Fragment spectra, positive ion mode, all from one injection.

{"spectrumId": "S1", "parentMz": 442.3539, "z": "1+", "peakList": [[81.0700, 260, "C6H9+"], [93.0701, 194, "C7H9+"], [95.0857, 337, "C7H11+"], [107.0856, 276, "C8H11+"], [109.0649, 248, "C7H9O+"], [109.1013, 230, "C8H13+"], [111.1167, 221, "C8H15+"], [119.0856, 295, "C9H11+"], [121.1011, 198, "C9H13+"], [133.1015, 242, "C10H13+"], [153.0912, 280, "C9H13O2+"], [161.1325, 176, "C12H17+"], [163.1119, 264, "C11H15O+"], [177.1638, 286, "C13H21+"], [209.1175, 469, "C12H17O3+"], [217.1594, 227, "C15H21O+"], [219.1746, 1000, "C15H23O+"], [235.1696, 522, "C15H23O2+"], [243.1962, 219, "C14H27O3+"], [245.1908, 219], [249.1848, 215], [263.2014, 309]]}
Assignment: C25H48NO5+; most likely C25H44O5 as [M+NH4]+. No structure assigned. This scan alone may not settle the call. (p = 0.81). Eluted at 676 s.

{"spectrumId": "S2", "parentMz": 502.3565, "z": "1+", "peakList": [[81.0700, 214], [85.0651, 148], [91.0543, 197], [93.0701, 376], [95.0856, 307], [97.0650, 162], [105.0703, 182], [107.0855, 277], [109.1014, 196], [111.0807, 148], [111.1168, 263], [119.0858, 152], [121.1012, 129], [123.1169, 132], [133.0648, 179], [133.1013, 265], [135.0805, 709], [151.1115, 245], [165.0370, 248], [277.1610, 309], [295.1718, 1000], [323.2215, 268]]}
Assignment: Small ions: 151.1115 C10H15O+, 135.0805 C9H11O+, 133.1013 C10H13+, 123.1169 C9H15+, 121.1012 C9H13+, 119.0858 C9H11+, 111.1168 C8H15+, 111.0807 C7H11O+, 109.1014 C8H13+, 107.0855 C8H11+, 105.0703 C8H9+, 97.0650 C6H9O+, 95.0856 C7H11+, 93.0701 C7H9+, 91.0543 C7H7+, 85.0651 C5H9O+, 81.0700 C6H9+. Possible markers: 91.0543 (benzyl or tropylium). Eluted at 674 s.

{"spectrumId": "S3", "parentMz": 325.2565, "z": "1+", "peakList": [[77.0061, 19, "C2H5OS+"], [81.0702, 61, "C6H9+"], [83.0858, 38, "C6H11+"], [93.0700, 20, "C7H9+"], [95.0856, 112, "C7H11+"], [97.1014, 51, "C7H13+"], [105.0370, 17, "C4H9OS+"], [107.0855, 33, "C8H11+"], [109.1013, 113, "C8H13+"], [111.1168, 25, "C8H15+"], [121.1010, 35, "C9H13+"], [123.1168, 83, "C9H15+"], [135.1168, 41, "C10H15+"], [137.1326, 42, "C10H17+"], [149.1327, 48, "C11H17+"], [151.1479, 24, "C11H19+"], [163.1483, 28, "C12H19+"], [177.1635, 22, "C13H21+"], [191.1794, 23, "C14H23+"], [205.1955, 23, "C15H25+"], [275.2729, 40, "C20H35+ (loss of H2OS)"], [325.2561, 1000, "precursor"]]}
Assignment: Ion formula probably C20H37OS+. (p = 0.53). Eluted at 675 s.

{"spectrumId": "S4", "parentMz": 848.6313, "z": "1+", "peakList": [[81.0701, 17], [87.0443, 46, "C4H7O2+"], [97.0650, 41, "C6H9O+"], [99.0805, 72, "C6H11O+"], [101.0961, 49, "C6H13O+"], [107.0850, 12], [115.0755, 206, "C6H11O2+"], [117.0911, 1000, "C6H13O2+"], [157.1228, 36], [159.1381, 22], [173.1178, 18], [175.1330, 335, "C9H19O3+"], [233.1752, 134, "C12H25O4+"], [291.2168, 29], [340.3014, 16], [349.2616, 13], [447.3481, 14]]}
Assignment: [M+NH4]+ of C42H86O15, probably CC(O)COC(C)COC(C)COC(C)COC(C)COC(C)COC(C)COC(C)COC(C)COC(C)COC(C)COC(C)COC(C)COC(C)CO. (p = 0.78). Eluted at 619 s.
Ranked candidates for C42H86O15 [M+NH4]+: CC(O)COC(C)COC(C)COC(C)COC(C)COC(C)COC(C)COC(C)COC(C)COC(C)COC(C)COC(C)COC(C)COC(C)CO, p=78%; none of these, p=22%

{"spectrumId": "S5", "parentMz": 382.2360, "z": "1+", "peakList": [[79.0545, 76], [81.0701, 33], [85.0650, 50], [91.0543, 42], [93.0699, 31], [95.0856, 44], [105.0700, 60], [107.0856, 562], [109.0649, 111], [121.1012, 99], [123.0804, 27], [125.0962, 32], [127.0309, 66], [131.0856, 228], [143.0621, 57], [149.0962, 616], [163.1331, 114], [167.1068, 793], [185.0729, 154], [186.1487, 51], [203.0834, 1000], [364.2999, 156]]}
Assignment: Small ions: 167.1068 C10H15O2+, 163.1331 C8H19O3+, 149.0962 C10H13O+, 131.0856 C10H11+, 121.1012 C9H13+, 109.0649 C7H9O+, 107.0856 C8H11+, 105.0700 C8H9+, 79.0545 C6H7+. Candidate ion formulas, none certain: C17H37NO6P+ (score 0.11, explains 95%). Eluted at 611 s.

{"spectrumId": "S6", "parentMz": 297.2250, "z": "1+", "peakList": [[81.0701, 89, "C6H9+"], [83.0857, 35, "C6H11+"], [93.0700, 54, "C7H9+"], [95.0856, 105, "C7H11+"], [107.0856, 83, "C8H11+"], [109.1013, 191, "C8H13+"], [111.1169, 160, "C8H15+"], [121.1012, 43, "C9H13+"], [123.1169, 92, "C9H15+"], [127.1118, 50, "C8H15O+"], [133.1012, 161, "C10H13+"], [135.1168, 55, "C10H15+"], [137.1326, 39, "C10H17+"], [149.1326, 42, "C11H17+"], [151.1118, 197, "C10H15O+"], [151.1480, 29, "C11H19+"], [163.1482, 41, "C12H19+"], [169.1224, 85], [177.1638, 38, "C13H21+"], [187.1327, 40], [247.2422, 63, "C18H31+ (loss of H2OS)"], [297.2245, 1000, "precursor"]]}
Assignment: Ion formula probably C18H33OS+. (p = 0.64). Eluted at 650 s.

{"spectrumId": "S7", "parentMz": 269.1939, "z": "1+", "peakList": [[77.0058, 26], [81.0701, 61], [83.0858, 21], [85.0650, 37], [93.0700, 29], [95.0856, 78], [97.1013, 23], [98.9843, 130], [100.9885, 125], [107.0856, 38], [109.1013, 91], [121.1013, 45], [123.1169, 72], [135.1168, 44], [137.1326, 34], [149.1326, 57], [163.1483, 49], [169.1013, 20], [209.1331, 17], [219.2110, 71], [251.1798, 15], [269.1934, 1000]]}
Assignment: Small ions: 163.1483 C12H19+, 149.1326 C11H17+, 137.1326 C10H17+, 135.1168 C10H15+, 123.1169 C9H15+, 121.1013 C9H13+, 109.1013 C8H13+, 107.0856 C8H11+, 97.1013 C7H13+, 95.0856 C7H11+, 93.0700 C7H9+, 85.0650 C5H9O+, 83.0858 C6H11+, 81.0701 C6H9+. Eluted at 614 s.

{"spectrumId": "S8", "parentMz": 470.3846, "z": "1+", "peakList": [[81.0702, 128, "C6H9+"], [89.0599, 94], [91.0543, 48, "C7H7+"], [92.0263, 76], [93.0700, 41, "C7H9+"], [95.0856, 88, "C7H11+"], [99.0807, 70, "C6H11O+"], [99.1168, 48, "C7H15+"], [105.0701, 40], [109.1014, 67, "C8H13+"], [111.1170, 200, "C8H15+"], [133.1014, 42, "C10H13+"], [145.1224, 76, "C8H17O2+"], [199.1692, 150, "C12H23O2+"], [210.1855, 117, "C13H24NO+"], [219.1741, 64, "C15H23O+"], [221.1538, 41, "C14H21O2+"], [230.2117, 96, "C13H28NO2+"], [237.1487, 165, "C14H21O3+"], [243.1957, 1000, "C14H27O3+"], [453.3589, 50, "C27H49O5+ (loss of NH3)"], [470.3787, 65]]}
Assignment: Ion formula probably C27H52NO5+. Eluted at 677 s.

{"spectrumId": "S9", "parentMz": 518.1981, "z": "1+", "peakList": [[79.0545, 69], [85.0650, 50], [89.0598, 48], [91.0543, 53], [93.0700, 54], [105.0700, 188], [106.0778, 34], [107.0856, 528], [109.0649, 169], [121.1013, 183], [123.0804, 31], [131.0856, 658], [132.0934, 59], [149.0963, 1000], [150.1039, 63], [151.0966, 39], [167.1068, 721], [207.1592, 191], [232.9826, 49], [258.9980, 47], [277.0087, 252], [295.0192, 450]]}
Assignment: Small ions: 167.1068 C10H15O2+, 149.0963 C10H13O+, 131.0856 C10H11+, 121.1013 C9H13+, 109.0649 C7H9O+, 107.0856 C8H11+, 105.0700 C8H9+, 93.0700 C7H9+, 91.0543 C7H7+, 85.0650 C5H9O+, 79.0545 C6H7+. Candidate ion formulas, none certain: C21H32N3O12+ (score 0.12, explains 90%). Eluted at 624 s.

{"spectrumId": "S10", "parentMz": 628.5004, "z": "1+", "peakList": [[81.0702, 114, "C6H9+"], [83.0858, 81, "C6H11+"], [85.1015, 180, "C6H13+"], [89.0599, 1000, "C4H9O2+"], [93.0701, 135, "C7H9+"], [95.0856, 85, "C7H11+"], [107.0857, 135, "C8H11+"], [109.1014, 119, "C8H13+"], [111.1171, 167, "C8H15+"], [117.0912, 119, "C6H13O2+"], [119.0855, 88, "C9H11+"], [121.1012, 84, "C9H13+"], [133.0860, 566, "C6H13O3+"], [133.1015, 89, "C10H13+"], [135.1173, 86, "C10H15+"], [147.1174, 112, "C11H15+"], [151.1120, 106, "C10H15O+"], [167.1069, 85, "C10H15O2+"], [173.1538, 94, "C10H21O2+"], [177.1124, 181, "C8H17O4+"], [199.1690, 95, "C12H23O2+"], [611.4743, 92, "C32H67O10+ (loss of NH3)"]]}
Assignment: C32H70NO10+; most likely C32H66O10 as [M+NH4]+. No structure assigned. Likely class: Organooxygen compounds. This scan alone may not settle the call. (p = 0.92). Eluted at 680 s.
Ranked candidates for C32H66O10 [M+NH4]+: CCCCCCCCCCCCCCOCCOCCOCCOCCOCCOCCOCCOCCOCCO, p=45%; none of these, p=55%

{"spectrumId": "S11", "parentMz": 303.2535, "z": "1+", "peakList": [[81.0701, 188, "C6H9+"], [85.1014, 290, "C6H13+"], [93.0701, 93, "C7H9+"], [95.0857, 339, "C7H11+"], [105.0702, 88, "C8H9+"], [107.0858, 110, "C8H11+"], [109.1012, 193, "C8H13+"], [113.0960, 175, "C7H13O+"], [119.0856, 104, "C9H11+"], [121.1013, 122, "C9H13+"], [123.1169, 101, "C9H15+"], [133.1016, 85, "C10H13+"], [145.1014, 97, "C11H13+"], [147.1171, 140, "C11H15+"], [155.1436, 135, "C10H19O+"], [159.1169, 114, "C12H15+"], [171.1380, 417, "C10H19O2+"], [173.1324, 107], [175.1125, 94], [185.1539, 511, "C11H21O2+"], [213.1852, 1000, "C13H25O2+ (loss of C4H10O2)"], [285.2213, 156]]}
Assignment: C17H35O4+; most likely C17H34O4 as [M+H]+. No structure assigned. (p = 0.81). Eluted at 664 s.

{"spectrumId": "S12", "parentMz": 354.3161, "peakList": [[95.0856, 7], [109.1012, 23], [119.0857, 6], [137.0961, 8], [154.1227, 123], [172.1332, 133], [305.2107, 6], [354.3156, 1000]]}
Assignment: Small ions: 154.1227 C9H16NO+, 137.0961 C9H13O+, 109.1012 C8H13+, 95.0856 C7H11+. Eluted at 638 s.

{"spectrumId": "S13", "parentMz": 516.3901, "z": "1+", "peakList": [[81.0701, 169, "C6H9+"], [89.0598, 139], [93.0701, 158, "C7H9+"], [95.0856, 236, "C7H11+"], [107.0857, 194, "C8H11+"], [111.1170, 130, "C8H15+"], [113.0962, 215, "C7H13O+"], [121.1013, 192, "C9H13+"], [131.0858, 132, "C10H11+"], [133.1010, 122, "C10H13+"], [139.1116, 167, "C9H15O+"], [147.1169, 192, "C11H15+"], [149.0963, 210, "C10H13O+"], [151.1119, 114, "C10H15O+"], [157.1223, 131, "C9H17O2+"], [165.1278, 186, "C11H17O+"], [167.1069, 155, "C10H15O2+"], [185.1174, 229, "C10H17O3+"], [211.1327, 173, "C12H19O3+"], [277.2164, 473, "C18H29O2+"], [295.2271, 1000, "C18H31O3+"], [313.2375, 252, "C18H33O4+"]]}
Assignment: Ion formula probably C28H54NO7+. The call may need more than this one scan. (p = 0.67). Eluted at 661 s.

{"spectrumId": "S14", "parentMz": 546.4366, "z": "1+", "peakList": [[81.0702, 25], [83.0857, 14], [89.0599, 48], [91.0544, 53, "C7H7+"], [93.0700, 796, "C7H9+"], [95.0495, 20], [95.0856, 20], [105.0700, 42, "C8H9+"], [107.0856, 47, "C8H11+"], [109.0649, 11], [109.1011, 23], [111.1169, 372, "C8H15+"], [123.0805, 11], [123.1169, 11], [129.1275, 55, "C8H17O+"], [133.1013, 760, "C10H13+"], [145.1222, 19], [151.1119, 1000, "C10H15O+"], [163.1329, 19], [168.1389, 24], [199.1693, 160, "C12H23O2+"]]}
Assignment: Ion formula probably C30H60NO7+. (p = 0.64). Eluted at 683 s.

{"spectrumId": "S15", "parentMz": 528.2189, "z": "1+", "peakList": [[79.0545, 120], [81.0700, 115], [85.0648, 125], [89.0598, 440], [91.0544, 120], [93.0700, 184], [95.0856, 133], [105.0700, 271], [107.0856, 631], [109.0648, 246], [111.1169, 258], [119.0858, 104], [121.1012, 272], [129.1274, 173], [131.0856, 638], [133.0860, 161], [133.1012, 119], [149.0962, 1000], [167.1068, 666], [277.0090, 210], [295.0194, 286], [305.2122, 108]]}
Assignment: Small ions: 167.1068 C10H15O2+, 149.0962 C10H13O+, 133.1012 C10H13+, 133.0860 C6H13O3+, 131.0856 C10H11+, 129.1274 C8H17O+, 121.1012 C9H13+, 119.0858 C9H11+, 111.1169 C8H15+, 109.0648 C7H9O+, 107.0856 C8H11+, 105.0700 C8H9+, 95.0856 C7H11+, 93.0700 C7H9+, 91.0544 C7H7+, 89.0598 C4H9O2+, 85.0648 C5H9O+, 81.0700 C6H9+, 79.0545 C6H7+. Possible markers: 133.0860 (polyethylene glycol unit), 89.0598 (polyethylene glycol unit). Candidate ion formulas, none certain: C23H34N3O11+ (score 0.08, explains 100%). Eluted at 667 s.

{"spectrumId": "S16", "parentMz": 462.2856, "z": "1+", "peakList": [[81.0702, 213, "C6H9+"], [93.0700, 238, "C7H9+"], [95.0856, 372, "C7H11+"], [107.0857, 294, "C8H11+"], [109.1012, 256, "C8H13+"], [111.0442, 267, "C6H7O2+"], [111.1169, 192, "C8H15+"], [119.0857, 213, "C9H11+"], [121.1013, 313, "C9H13+"], [131.0856, 178, "C10H11+"], [133.1013, 227, "C10H13+"], [135.1168, 253, "C10H15+"], [145.1012, 168, "C11H13+"], [147.1170, 185, "C11H15+"], [149.0964, 400, "C10H13O+"], [159.1170, 195, "C12H15+"], [161.1327, 190, "C12H17+"], [211.1485, 164, "C16H19+"], [253.1955, 276, "C19H25+"], [271.2058, 212, "C19H27O+"], [281.1899, 466, "C20H25O+"], [299.2007, 1000, "C20H27O2+"]]}
Assignment: C26H40NO6+; most likely C26H36O6 as [M+NH4]+. No structure assigned. (p = 0.84). Eluted at 661 s.

{"spectrumId": "S17", "parentMz": 437.2540, "z": "1+", "peakList": [[93.0701, 300, "C7H9+"], [95.0857, 480, "C7H11+"], [107.0856, 437, "C8H11+"], [109.1013, 733, "C8H13+"], [121.0649, 316, "C8H9O+"], [121.1013, 443, "C9H13+"], [125.0962, 284, "C8H13O+"], [133.1012, 285, "C10H13+"], [135.1169, 380, "C10H15+"], [137.0962, 867, "C9H13O+"], [145.1013, 587, "C11H13+"], [147.1169, 656, "C11H15+"], [163.1119, 1000, "C11H15O+"], [165.1276, 868, "C11H17O+"], [171.1016, 517, "C9H15O3+"], [173.1326, 310, "C13H17+"], [213.1639, 679, "C16H21+"], [231.1746, 703, "C16H23O+"], [271.2059, 888, "C19H27O+"], [289.2164, 440, "C19H29O2+"], [299.2008, 676, "C20H27O2+"], [317.2115, 347, "C20H29O3+"]]}
Assignment: C24H37O7+; most likely C24H36O7 as [M+H]+. No structure assigned. (p = 0.71). Eluted at 610 s.

{"spectrumId": "S18", "parentMz": 424.3640, "z": "1+", "peakList": [[83.0857, 42, "C6H11+"], [85.1014, 351, "C6H13+"], [89.0598, 1000], [91.0543, 25], [93.0700, 26], [95.0856, 32], [97.1013, 68, "C7H13+"], [99.1169, 62, "C7H15+"], [101.0598, 57, "C5H9O2+"], [107.0705, 25], [107.0856, 30], [109.1012, 27], [111.1169, 60, "C8H15+"], [113.1324, 31], [115.1118, 82, "C7H15O+"], [133.0860, 722], [151.0966, 58, "C6H15O4+"], [177.1123, 145], [195.1226, 48, "C8H19O5+"], [239.1491, 442, "C10H23O6+"], [406.3474, 74], [407.3370, 418, "C22H47O6+ (loss of NH3)"]]}
Assignment: Likely Laureth-5, CCCCCCCCCCCCOCCOCCOCCOCCOCCO or a close isomer (C22H46O6, [M+NH4]+). (p = 0.80). Eluted at 639 s.
Ranked candidates for C22H46O6 [M+NH4]+: Laureth-5, CCCCCCCCCCCCOCCOCCOCCOCCOCCO, p=80%; none of these, p=20%

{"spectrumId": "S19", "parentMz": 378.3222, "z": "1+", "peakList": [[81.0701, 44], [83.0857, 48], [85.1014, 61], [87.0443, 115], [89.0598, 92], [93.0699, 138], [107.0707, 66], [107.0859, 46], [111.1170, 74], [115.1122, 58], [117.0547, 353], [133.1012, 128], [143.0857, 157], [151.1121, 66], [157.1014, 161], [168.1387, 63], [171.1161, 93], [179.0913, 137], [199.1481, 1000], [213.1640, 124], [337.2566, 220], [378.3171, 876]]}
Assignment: Candidate ion formulas, none certain: C20H44NO5+ (score 0.73, explains 84%). Assuming C20H44NO5+: assigned ions: 199.1481 C15H19+, 179.0913 C7H15O5+, 171.1161 C13H15+, 168.1387 C10H18NO+, 157.1014 C12H13+, 151.1121 C10H15O+, 143.0857 C11H11+, 133.1012 C10H13+, 117.0547 C5H9O3+, 115.1122 C7H15O+, 111.1170 C8H15+, 107.0859 C8H11+, 107.0707 C4H11O3+, 93.0699 C7H9+, 87.0443 C4H7O2+, 85.1014 C6H13+, 83.0857 C6H11+, 81.0701 C6H9+. Eluted at 678 s.

{"spectrumId": "S20", "parentMz": 271.2096, "z": "1+", "peakList": [[77.0059, 51, "C2H5OS+"], [81.0701, 91, "C6H9+"], [83.0858, 91, "C6H11+"], [91.0213, 31, "C3H7OS+"], [93.0700, 23, "C7H9+"], [95.0857, 135, "C7H11+"], [97.1013, 88, "C7H13+"], [105.0370, 28, "C4H9OS+"], [109.1013, 129, "C8H13+"], [111.1169, 67, "C8H15+"], [119.0527, 27, "C5H11OS+"], [121.1013, 26, "C9H13+"], [123.1169, 86, "C9H15+"], [125.1326, 29, "C9H17+"], [133.0683, 34, "C6H13OS+"], [135.1169, 21, "C10H15+"], [137.1326, 63, "C10H17+"], [147.0839, 20, "C7H15OS+"], [151.1483, 41, "C11H19+"], [165.1640, 22, "C12H21+"], [221.2267, 25, "C16H29+ (loss of H2OS)"], [271.2092, 1000, "precursor"]]}
Assignment: C16H31OS+; most likely C16H30OS as [M+H]+. No structure assigned. (p = 0.87). Eluted at 624 s.

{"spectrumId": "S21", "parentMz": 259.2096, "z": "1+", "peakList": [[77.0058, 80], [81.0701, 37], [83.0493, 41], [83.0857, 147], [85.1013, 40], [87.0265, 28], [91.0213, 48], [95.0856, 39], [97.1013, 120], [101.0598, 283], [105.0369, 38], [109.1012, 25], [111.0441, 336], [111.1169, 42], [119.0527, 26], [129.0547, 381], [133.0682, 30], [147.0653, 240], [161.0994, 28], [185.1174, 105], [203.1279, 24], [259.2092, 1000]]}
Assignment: Ion formula C15H31OS+; adduct and structure open. This scan alone may not settle the call. Some main peaks are unassigned, so the spectrum may be mixed. Eluted at 630 s.

{"spectrumId": "S22", "parentMz": 362.2907, "z": "1+", "peakList": [[81.0701, 198, "C6H9+"], [83.0857, 80, "C6H11+"], [85.0650, 343, "C5H9O+"], [89.0599, 117], [93.0701, 70, "C7H9+"], [95.0856, 214, "C7H11+"], [103.0754, 1000, "C5H11O2+"], [109.1013, 355, "C8H13+"], [119.0856, 68, "C9H11+"], [121.1012, 65, "C9H13+"], [123.1169, 254, "C9H15+"], [137.0960, 65, "C9H13O+"], [137.1324, 57, "C10H17+"], [145.1224, 62, "C8H17O2+"], [155.1067, 386, "C9H15O2+"], [165.1277, 55, "C11H17O+"], [173.1174, 520, "C9H17O3+"], [183.1022, 63, "C10H15O3+"], [183.1381, 167, "C11H19O2+"], [187.1330, 437, "C10H19O3+"], [227.1643, 151], [321.2252, 268]]}
Assignment: C19H40NO5+; most likely C19H36O5 as [M+NH4]+. No structure assigned. (p = 0.82). Eluted at 650 s.

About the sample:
Source given for the study: environmental samples
MS platform: Q Exactive
Preparation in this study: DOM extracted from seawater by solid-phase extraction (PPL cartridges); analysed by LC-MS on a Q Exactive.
Extract: solid-phase extraction (PPL)
Method: Q Exactive LC-MS
Setting: coral reef
Material: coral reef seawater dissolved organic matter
Dataset: DOM - Curacao Coral Reef
